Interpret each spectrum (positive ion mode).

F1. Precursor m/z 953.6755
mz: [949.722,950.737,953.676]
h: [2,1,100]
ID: Best ion formula, uncertain: C48H98NaO16+. Another ion of the same compound would help confirm this. Retention time: 8.1 min.

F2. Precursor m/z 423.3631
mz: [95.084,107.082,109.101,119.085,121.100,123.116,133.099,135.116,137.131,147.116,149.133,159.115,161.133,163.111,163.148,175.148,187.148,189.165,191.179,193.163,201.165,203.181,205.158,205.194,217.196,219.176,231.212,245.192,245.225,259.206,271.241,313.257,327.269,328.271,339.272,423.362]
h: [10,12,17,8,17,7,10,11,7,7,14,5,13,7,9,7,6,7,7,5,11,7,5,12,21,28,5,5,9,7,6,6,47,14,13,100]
label: [null,null,"C8H13+","C9H11+","C9H13+","C9H15+",null,"C10H15+","C10H17+","C11H15+","C11H17+",null,"C12H17+","C11H15O+","C12H19+","C13H19+","C14H19+",null,"C14H23+",null,null,null,"C14H21O+","C15H25+",null,null,"C17H27+",null,"C18H29+","C18H27O+","C20H31+",null,"C23H35O+ (C7H12 lost)",null,null,"precursor"]
ID: C30H47O+; most likely C30H46O as [M+H]+. No structure assigned. Confidence 0.84. Retention time: 8.2 min.

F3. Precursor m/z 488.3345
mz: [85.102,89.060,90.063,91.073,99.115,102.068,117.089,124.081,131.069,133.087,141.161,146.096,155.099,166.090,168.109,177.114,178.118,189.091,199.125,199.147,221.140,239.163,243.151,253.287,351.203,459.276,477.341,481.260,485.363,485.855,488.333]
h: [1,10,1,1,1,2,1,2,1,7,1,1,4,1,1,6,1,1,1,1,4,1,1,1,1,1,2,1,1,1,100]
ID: Low-mass fragments fit 146.096 C10H12N+, 89.060 C4H9O2+, 85.102 C6H13+. Possible markers: 89.060 (polyethylene glycol unit). Retention time: 8.1 min.

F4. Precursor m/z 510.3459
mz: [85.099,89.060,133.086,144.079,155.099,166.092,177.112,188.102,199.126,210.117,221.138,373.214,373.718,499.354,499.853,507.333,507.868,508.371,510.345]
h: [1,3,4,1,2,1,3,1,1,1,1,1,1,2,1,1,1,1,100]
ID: Best ion formula, uncertain: C25H54NO5P2+. A better scan would help confirm this. Retention time: 8.1 min.

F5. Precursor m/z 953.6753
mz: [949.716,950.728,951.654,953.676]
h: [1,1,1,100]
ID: Composition C48H98NaO16+; not identified further. Another ion of the same compound would help confirm this. Retention time: 8.1 min.

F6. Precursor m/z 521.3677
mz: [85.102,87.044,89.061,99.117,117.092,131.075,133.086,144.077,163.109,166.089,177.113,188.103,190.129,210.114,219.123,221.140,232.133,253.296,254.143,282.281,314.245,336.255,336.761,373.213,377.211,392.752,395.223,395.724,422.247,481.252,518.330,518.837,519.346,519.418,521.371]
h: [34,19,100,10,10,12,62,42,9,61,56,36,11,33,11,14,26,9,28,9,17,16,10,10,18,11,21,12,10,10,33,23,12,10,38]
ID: Low-mass fragments fit 99.117 C7H15+, 87.044 C4H7O2+, 85.102 C6H13+. Retention time: 8.1 min.

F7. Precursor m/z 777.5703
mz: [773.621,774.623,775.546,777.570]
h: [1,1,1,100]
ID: Best ion formula, uncertain: C40H82NaO12+. Another ion of the same compound would help confirm this. Retention time: 8.2 min.

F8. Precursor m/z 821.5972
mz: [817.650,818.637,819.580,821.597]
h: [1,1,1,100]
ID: Best ion formula, uncertain: C42H86NaO13+. Another ion of the same compound would help confirm this. Retention time: 8.2 min.

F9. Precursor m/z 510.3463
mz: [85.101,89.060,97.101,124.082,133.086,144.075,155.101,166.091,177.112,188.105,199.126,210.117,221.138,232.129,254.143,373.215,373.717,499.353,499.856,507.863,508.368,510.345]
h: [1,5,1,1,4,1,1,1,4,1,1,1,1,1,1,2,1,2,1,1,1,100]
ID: Best ion formula, uncertain: C25H54NO5P2+. A better scan would help confirm this. Retention time: 8.1 min.

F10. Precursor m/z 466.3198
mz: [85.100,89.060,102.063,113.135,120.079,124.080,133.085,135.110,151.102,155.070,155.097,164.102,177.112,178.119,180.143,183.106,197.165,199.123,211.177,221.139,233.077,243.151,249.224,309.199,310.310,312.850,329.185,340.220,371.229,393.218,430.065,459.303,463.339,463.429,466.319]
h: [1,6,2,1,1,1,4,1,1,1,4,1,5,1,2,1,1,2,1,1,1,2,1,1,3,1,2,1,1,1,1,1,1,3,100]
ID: Low-mass fragments fit 89.060 C4H9O2+, 85.100 C6H13+. Possible markers: 89.060 (polyethylene glycol unit). Retention time: 8.2 min.

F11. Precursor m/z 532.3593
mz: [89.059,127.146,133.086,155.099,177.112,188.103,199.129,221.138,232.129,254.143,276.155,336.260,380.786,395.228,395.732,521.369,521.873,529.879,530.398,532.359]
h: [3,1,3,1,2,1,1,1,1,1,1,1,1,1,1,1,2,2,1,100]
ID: Formula candidates: C26H50N3O8+ 0.10. Low-mass fragments fit 89.059 C4H9O2+. Possible markers: 89.059 (polyethylene glycol unit). Retention time: 8.1 min.

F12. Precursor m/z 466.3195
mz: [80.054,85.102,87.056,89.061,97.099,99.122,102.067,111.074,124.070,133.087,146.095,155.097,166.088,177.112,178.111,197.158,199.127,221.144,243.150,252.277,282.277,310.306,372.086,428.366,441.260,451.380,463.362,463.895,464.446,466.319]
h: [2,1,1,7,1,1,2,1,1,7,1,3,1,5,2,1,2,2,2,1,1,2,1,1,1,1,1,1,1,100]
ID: Low-mass fragments fit 87.056 C3H7N2O+, 85.102 C6H13+. Retention time: 8.1 min.

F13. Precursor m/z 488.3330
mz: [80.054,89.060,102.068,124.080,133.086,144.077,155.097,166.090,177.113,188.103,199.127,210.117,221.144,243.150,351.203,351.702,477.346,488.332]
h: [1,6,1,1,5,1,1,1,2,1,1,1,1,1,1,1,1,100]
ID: Low-mass fragments fit 89.060 C4H9O2+. Possible markers: 89.060 (polyethylene glycol unit). Retention time: 8.1 min.

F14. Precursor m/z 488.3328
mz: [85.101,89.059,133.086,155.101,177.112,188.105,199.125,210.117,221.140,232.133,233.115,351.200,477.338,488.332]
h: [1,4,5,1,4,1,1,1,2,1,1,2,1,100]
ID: Low-mass fragments fit 89.059 C4H9O2+, 85.101 C6H13+. Possible markers: 89.059 (polyethylene glycol unit). Retention time: 8.1 min.

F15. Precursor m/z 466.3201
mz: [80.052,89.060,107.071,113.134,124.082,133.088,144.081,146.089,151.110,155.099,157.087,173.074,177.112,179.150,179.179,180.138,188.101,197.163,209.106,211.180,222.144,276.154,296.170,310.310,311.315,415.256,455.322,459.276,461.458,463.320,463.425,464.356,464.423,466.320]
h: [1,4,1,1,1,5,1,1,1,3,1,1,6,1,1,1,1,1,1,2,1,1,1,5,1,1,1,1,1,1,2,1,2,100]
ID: Low-mass fragments fit 144.081 C10H10N+, 89.060 C4H9O2+. Possible markers: 89.060 (polyethylene glycol unit). Retention time: 8.2 min.
